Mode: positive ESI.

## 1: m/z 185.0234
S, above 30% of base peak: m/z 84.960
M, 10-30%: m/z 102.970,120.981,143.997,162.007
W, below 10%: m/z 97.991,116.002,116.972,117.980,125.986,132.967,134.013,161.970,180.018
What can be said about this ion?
Likely calcium adduct ion: CaC5H9N2O3+. (p = 0.93). tR 5.5 min.

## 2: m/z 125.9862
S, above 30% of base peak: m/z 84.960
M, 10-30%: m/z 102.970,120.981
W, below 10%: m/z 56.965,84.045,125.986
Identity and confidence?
Likely calcium adduct ion: CaC3H4NO2+. (p = 0.65). tR 5.7 min.

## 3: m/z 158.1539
S, above 30% of base peak: m/z 102.091 [C5H12NO+ (C4H8 lost)],158.154 [precursor]
M, 10-30%: m/z 90.977
W, below 10%: m/z 55.935,57.070 [C4H9+],64.978,97.008,103.095,116.107,125.003,128.951,135.945,146.961,153.956
Best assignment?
C9H20NO+; most likely C9H19NO as [M+H]+. No structure assigned. (p = 0.88). tR 5.7 min.
Candidates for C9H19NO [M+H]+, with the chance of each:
3-methyl-N-(2-methylpropyl)butanamide, CC(C)CNC(=O)CC(C)C (0.06)
N-(2-methylpropyl)pentanamide, CCCCC(=O)NCC(C)C (0.06)
N,N-dibutylformamide, CCCCN(C=O)CCCC (0.05)
other (0.83)

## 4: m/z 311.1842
S, above 30% of base peak: m/z 209.117 [C12H17O3+],237.112 [C13H17O4+ (C4H10O lost)]
M, 10-30%: m/z 57.070 [C4H9+],153.054 [C8H9O3+],255.123 [C13H19O5+ (C4H8 lost)],266.081,284.091
W, below 10%: m/z 111.044,156.010,156.077,181.050,210.120,238.116,311.185 [precursor]
What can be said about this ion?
C17H27O5+; most likely C17H26O5 as [M+H]+. No structure assigned. This scan alone may not settle the call. (p = 0.76). tR 5.1 min.

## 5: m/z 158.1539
S, above 30% of base peak: m/z 102.091 [C5H12NO+ (C4H8 lost)],158.154 [precursor]
M, 10-30%: m/z 57.070 [C4H9+],90.977
W, below 10%: m/z 55.935,97.008,106.992,114.971,125.002,125.961,128.951,135.946,146.961,153.956
Which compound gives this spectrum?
Ion formula C9H20NO+; adduct and structure open. This scan alone may not settle the call. (p = 0.98). tR 5.2 min.

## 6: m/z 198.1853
S, above 30% of base peak: m/z 158.154 [C9H20NO+ (C3H4 lost)],198.185 [precursor]
M, 10-30%: m/z 74.097 [C4H12N+],125.003
W, below 10%: m/z 52.983,62.982,86.060 [C4H8NO+],100.076 [C5H10NO+ (C7H14 lost)],106.992,115.965,158.003,194.842
What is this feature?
C12H24NO+; most likely C12H23NO as [M+H]+. No structure assigned. (p = 0.81). tR 5.5 min.

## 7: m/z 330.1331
S, above 30% of base peak: m/z 257.105 [C15H15NO3+•]
M, 10-30%: m/z 90.977,98.984,258.110,284.091 [C16H14NO4+ (C2H6O lost)],302.102 [C16H16NO5+ (C2H4 lost)]
W, below 10%: m/z 64.978,65.900,69.091,220.935,259.114,330.135 [precursor]
Annotation?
Ion formula probably C18H20NO5+. (p = 0.77). tR 5.1 min.

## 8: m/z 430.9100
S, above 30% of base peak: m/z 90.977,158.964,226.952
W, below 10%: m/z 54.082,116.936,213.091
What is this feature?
Likely inorganic or metal-containing ion. (p = 0.80). tR 5.6 min.

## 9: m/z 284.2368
S, above 30% of base peak: m/z 117.070 [C9H9+],143.086 [C11H11+],284.237 [precursor]
M, 10-30%: m/z 157.101 [C12H13+],266.117
W, below 10%: m/z 58.066 [C3H8N+],67.055 [C5H7+],95.086 [C7H11+],109.101 [C8H13+],123.117 [C9H15+],129.070 [C10H9+],171.117 [C13H15+],197.132 [C15H17+ (C5H13N lost)],267.114
Identity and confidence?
C20H30N+; most likely C20H29N as [M+H]+. No structure assigned. (p = 0.90). tR 5.0 min.
Candidates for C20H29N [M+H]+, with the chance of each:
CN(C)CCC=C1c2ccccc2CCC2CCCCC12 (0.28)
other (0.72)

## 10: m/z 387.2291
S, above 30% of base peak: m/z 74.097 [C4H12N+],268.097,286.107 [C16H16NO4+]
M, 10-30%: m/z 269.100,314.137 [C18H20NO4+ (C4H11N lost)]
W, below 10%: m/z 89.060,90.976,93.109,287.110
Which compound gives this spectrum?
C22H31N2O4+; most likely C22H30N2O4 as [M+H]+. No structure assigned. (p = 0.90). tR 5.4 min.

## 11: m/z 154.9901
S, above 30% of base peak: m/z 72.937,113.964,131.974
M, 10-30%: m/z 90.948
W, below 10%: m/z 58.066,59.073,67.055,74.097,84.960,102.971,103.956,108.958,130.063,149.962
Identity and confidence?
Likely inorganic or metal-containing ion. (p = 0.80). tR 5.4 min.

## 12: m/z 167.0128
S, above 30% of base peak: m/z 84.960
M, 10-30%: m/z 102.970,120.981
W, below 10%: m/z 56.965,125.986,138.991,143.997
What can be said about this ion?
Likely inorganic or metal-containing ion. (p = 0.80). tR 5.6 min.

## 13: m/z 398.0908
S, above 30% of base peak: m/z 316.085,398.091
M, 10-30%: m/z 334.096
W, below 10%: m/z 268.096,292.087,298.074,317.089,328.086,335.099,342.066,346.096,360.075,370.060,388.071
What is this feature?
Mass differences fit C2H4 to 370.060. Ranked ion formulas (unconfirmed): C17H20NO8S+ (score 0.36, explains 86%). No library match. tR 5.3 min.

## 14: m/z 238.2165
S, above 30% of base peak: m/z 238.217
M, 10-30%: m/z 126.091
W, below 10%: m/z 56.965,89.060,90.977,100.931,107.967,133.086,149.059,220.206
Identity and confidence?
Ion formula probably C15H28NO+. This scan alone may not settle the call. tR 5.5 min.

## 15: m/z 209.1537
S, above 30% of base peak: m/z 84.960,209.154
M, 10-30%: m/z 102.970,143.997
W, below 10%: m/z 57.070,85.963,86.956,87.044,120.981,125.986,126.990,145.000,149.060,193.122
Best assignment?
Ion formula probably C13H21O2+. The call may need more than this one scan. tR 5.0 min.

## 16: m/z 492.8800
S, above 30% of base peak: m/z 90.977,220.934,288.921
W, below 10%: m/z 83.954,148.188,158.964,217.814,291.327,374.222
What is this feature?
Likely inorganic or metal-containing ion. (p = 0.80). tR 5.6 min.

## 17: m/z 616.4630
S, above 30% of base peak: m/z 59.050 [C3H7O+]
M, 10-30%: m/z 73.029 [C3H5O2+],89.060 [C4H9O2+],117.091 [C6H13O2+],133.086 [C6H13O3+],175.133 [C9H19O3+]
W, below 10%: m/z 57.034 [C3H5O+],58.042,80.054,87.044,90.977,99.081,447.349,497.134
Best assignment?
Tentatively PPG (10), CC(O)COC(C)COC(C)COC(C)COC(C)COC(C)COC(C)COC(C)COC(C)COC(C)CO (C30H62O11, [M+NH4]+). Likely class: Organooxygen compounds. (p = 0.59). tR 5.2 min.
Candidates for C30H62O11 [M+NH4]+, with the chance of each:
PPG (10), CC(O)COC(C)COC(C)COC(C)COC(C)COC(C)COC(C)COC(C)COC(C)COC(C)CO (0.59)
other (0.41)

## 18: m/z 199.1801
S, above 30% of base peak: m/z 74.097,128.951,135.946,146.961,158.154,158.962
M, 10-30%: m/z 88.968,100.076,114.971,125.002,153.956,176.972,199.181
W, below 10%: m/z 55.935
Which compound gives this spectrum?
Ion formula probably C11H23N2O+. Some main peaks are unassigned, so the spectrum may be mixed. tR 5.1 min.

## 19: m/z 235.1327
S, above 30% of base peak: m/z 57.070 [C4H9+],179.070 [C10H11O3+ (C4H8 lost)],235.133 [precursor]
M, 10-30%: m/z 99.987,117.997,170.957
W, below 10%: m/z 58.961,118.086,152.947,188.968,193.131,206.978
Best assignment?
C14H19O3+; most likely C14H18O3 as [M+H]+. No structure assigned. (p = 0.86). tR 5.2 min.

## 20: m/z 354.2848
S, above 30% of base peak: m/z 103.075 [C5H11O2+]
M, 10-30%: m/z 59.050 [C3H7O+],308.899
W, below 10%: m/z 57.070,62.898,82.945,87.044 [C4H7O2+],90.976,91.058,158.845,163.133,178.942,193.138,228.754
Best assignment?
C17H40NO6+; most likely C17H36O6 as [M+NH4]+. No structure assigned. Likely class: Organooxygen compounds. (p = 0.84). tR 5.5 min.
Candidates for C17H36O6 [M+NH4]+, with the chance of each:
CCCCCCOCCOCCOCCOCCOCCOC (0.15)
other (0.85)

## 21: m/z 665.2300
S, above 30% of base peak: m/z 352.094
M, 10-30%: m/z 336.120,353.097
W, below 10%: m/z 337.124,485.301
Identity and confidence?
Ranked ion formulas (unconfirmed): C28H41O18+ (score 0.48, explains 94%). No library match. tR 5.3 min.

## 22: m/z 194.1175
S, above 30% of base peak: m/z 135.044 [C8H7O2+ (C3H9N lost)],194.118 [precursor]
M, 10-30%: m/z 58.066 [C3H8N+],167.070
W, below 10%: m/z 89.060,95.049 [C6H7O+ (C5H9NO lost)],107.049 [C7H7O+ (C4H9NO lost)],121.028,123.080,136.047,149.060 [C9H9O2+ (C2H7N lost)],170.958
Which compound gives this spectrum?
Tentatively (4-carboxyphenyl)methyl-trimethylazanium, C[N+](C)(C)Cc1ccc(C(=O)O)cc1 (C11H16NO2, [M]+). (p = 0.55). tR 5.4 min.
Candidates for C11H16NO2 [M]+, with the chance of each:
(4-carboxyphenyl)methyl-trimethylazanium, C[N+](C)(C)Cc1ccc(C(=O)O)cc1 (0.55)
(3-carboxyphenyl)methyl-trimethylazanium, C[N+](C)(C)Cc1cccc(C(=O)O)c1 (0.06)
other (0.39)

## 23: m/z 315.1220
S, above 30% of base peak: m/z 149.060 [C9H9O2+ (*CCOC(=O)c1ccccc1)]
M, 10-30%: m/z 105.033 [C7H5O+ benzoyl],268.096
W, below 10%: m/z 150.063,269.100,286.107,287.110
Which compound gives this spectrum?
Likely Diethylene glycol dibenzoate, O=C(OCCOCCOC(=O)c1ccccc1)c1ccccc1 (C18H18O5, [M+H]+). (p = 0.83). tR 5.7 min.
Candidates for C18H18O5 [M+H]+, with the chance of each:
Diethylene glycol dibenzoate, O=C(OCCOCCOC(=O)c1ccccc1)c1ccccc1 (0.83)
other (0.17)

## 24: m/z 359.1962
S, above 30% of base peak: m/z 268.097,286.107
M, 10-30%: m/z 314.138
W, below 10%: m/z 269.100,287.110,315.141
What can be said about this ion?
Ion formula probably C20H27N2O4+. Some main peaks are unassigned, so the spectrum may be mixed. tR 5.3 min.

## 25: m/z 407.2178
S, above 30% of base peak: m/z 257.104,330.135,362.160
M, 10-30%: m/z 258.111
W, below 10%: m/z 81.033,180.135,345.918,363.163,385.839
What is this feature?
Mass differences fit C2H7N to 362.160. Ranked ion formulas (unconfirmed): C21H31N2O6+ (score 0.26, explains 78%). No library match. tR 5.2 min.

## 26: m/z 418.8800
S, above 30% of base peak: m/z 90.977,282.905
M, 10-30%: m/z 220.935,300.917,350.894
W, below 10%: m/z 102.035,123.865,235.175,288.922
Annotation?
Likely inorganic or metal-containing ion. (p = 0.80). tR 5.4 min.

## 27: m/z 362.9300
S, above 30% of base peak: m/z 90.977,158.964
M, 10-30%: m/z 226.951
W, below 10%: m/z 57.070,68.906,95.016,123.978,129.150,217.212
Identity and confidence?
Likely salt cluster ion: C2H9O10SNa6+. (p = 0.97). tR 5.2 min.

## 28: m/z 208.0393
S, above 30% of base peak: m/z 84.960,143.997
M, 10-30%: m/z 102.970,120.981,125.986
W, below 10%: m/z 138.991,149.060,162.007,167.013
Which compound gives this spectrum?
Likely calcium adduct ion: CaC7H10N3O2+. (p = 0.80). tR 5.7 min.

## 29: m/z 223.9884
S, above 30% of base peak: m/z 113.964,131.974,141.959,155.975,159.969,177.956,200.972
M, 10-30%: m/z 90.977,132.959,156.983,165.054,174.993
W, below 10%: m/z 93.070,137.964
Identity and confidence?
Likely inorganic or metal-containing ion. (p = 0.80). tR 5.4 min.

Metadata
Mass spectrometer: Q Exactive
Preparation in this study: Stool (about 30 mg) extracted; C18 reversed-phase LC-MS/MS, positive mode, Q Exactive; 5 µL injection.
Sample metadata: method: C18 reversed-phase, positive mode, Q Exactive; material: standard mix; run type: standard
Dataset: SEED - Hyperbaric
